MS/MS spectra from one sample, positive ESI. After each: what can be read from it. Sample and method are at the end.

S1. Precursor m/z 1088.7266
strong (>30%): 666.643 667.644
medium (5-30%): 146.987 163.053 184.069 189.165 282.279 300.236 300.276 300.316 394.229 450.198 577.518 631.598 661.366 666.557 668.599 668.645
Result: Best ion formula, uncertain: C54H107NO18P+. Likely class: Sphingolipids. This scan alone may not settle the call. Estimated probability 0.72. Retention time: 446 s.
Peaks:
666.643 C42H84NO4+
666.557 C36H76NO9+
300.236 C20H30NO+
282.279 C18H36NO+
189.165 C14H21+
163.053 C6H12O3P+
Possible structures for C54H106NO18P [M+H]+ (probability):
MIPC t18:0/24:0, CCCCCCCCCCCCCCCCCCCCCCC(O)C(=O)NC(COP(=O)(O)OC1C(O)C(O)C(O)C(O)C1OC1OC(CO)C(O)C(O)C1O)C(O)C(O)CCCCCCCCCCCCCC: 0.12
not listed: 0.88

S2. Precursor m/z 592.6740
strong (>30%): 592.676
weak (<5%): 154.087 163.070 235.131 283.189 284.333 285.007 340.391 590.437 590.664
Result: Best ion formula, uncertain: C41H86N+. This scan alone may not settle the call. Retention time: 447 s.

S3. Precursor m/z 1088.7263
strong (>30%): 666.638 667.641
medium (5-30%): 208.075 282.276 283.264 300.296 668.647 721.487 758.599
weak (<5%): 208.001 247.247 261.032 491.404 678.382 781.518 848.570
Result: Best ion formula, uncertain: C54H107NO18P+. Likely class: Sphingolipids. Estimated probability 0.73. Retention time: 448 s.
Peaks:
758.599 C39H85NO10P+
721.487 C34H74O13P+
678.382 C29H61NO14P+
283.264 C18H35O2+
261.032 C13H10O4P+
208.075 C7H15NO4P+
208.001 C5H7NO6P+
Possible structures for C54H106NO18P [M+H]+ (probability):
MIPC t18:0/24:0, CCCCCCCCCCCCCCCCCCCCCCC(O)C(=O)NC(COP(=O)(O)OC1C(O)C(O)C(O)C(O)C1OC1OC(CO)C(O)C(O)C1O)C(O)C(O)CCCCCCCCCCCCCC: 0.13
not listed: 0.87

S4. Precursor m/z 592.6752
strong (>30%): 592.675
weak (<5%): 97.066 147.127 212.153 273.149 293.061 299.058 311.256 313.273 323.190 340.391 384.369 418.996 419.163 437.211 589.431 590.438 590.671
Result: Composition C41H86N+; not identified further. This scan alone may not settle the call. Retention time: 448 s.

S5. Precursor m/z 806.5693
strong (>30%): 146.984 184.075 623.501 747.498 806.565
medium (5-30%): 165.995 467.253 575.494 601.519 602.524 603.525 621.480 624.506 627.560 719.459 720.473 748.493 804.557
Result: Probably PC 38:6, C46H80NO8P, as [M+H]+. Estimated probability 0.75. Retention time: 449 s.
Peaks:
806.565 C46H81NO8P+ (precursor)
748.493 C42H71NO8P+
747.498 C43H72O8P+
601.519 C39H69O4+
146.984 C4H4O4P+

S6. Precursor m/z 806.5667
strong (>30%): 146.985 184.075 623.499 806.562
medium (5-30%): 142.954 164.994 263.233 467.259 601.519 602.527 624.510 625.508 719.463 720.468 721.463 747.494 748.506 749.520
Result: Probably PC 38:6, C46H80NO8P, as [M+H]+. Estimated probability 0.75. Retention time: 450 s.
Peaks:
748.506 C43H73O8P+•
720.468 C40H67NO8P+
602.527 C35H73NO4P+
601.519 C39H69O4+
467.259 C25H40O6P+
184.075 C5H15NO4P+
146.985 C4H4O4P+
142.954 C4O4P+

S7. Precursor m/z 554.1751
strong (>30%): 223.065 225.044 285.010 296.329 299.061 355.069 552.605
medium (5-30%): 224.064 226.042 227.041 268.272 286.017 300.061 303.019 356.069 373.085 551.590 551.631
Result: Reads as siloxane background ion. This scan alone may not settle the call. Estimated probability 0.93. Retention time: 465 s.

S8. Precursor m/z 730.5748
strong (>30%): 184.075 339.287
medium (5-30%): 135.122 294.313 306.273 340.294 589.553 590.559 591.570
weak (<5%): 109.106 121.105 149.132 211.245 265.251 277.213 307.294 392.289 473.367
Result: Best ion formula, uncertain: C41H81NO7P+. Likely class: Glycerophospholipids. This scan alone may not settle the call. Estimated probability 0.87. Retention time: 469 s.
Peaks:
591.570 C39H75O3+
184.075 C5H15NO4P+
149.132 C11H17+

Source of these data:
MS platform: maXis
Sample metadata: run type: blank
Project: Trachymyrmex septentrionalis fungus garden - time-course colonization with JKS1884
Tags: Fungal garden, Ants, Trachymyrmex septentrionalis, Fungus-growing ants, Trichoderma sp.
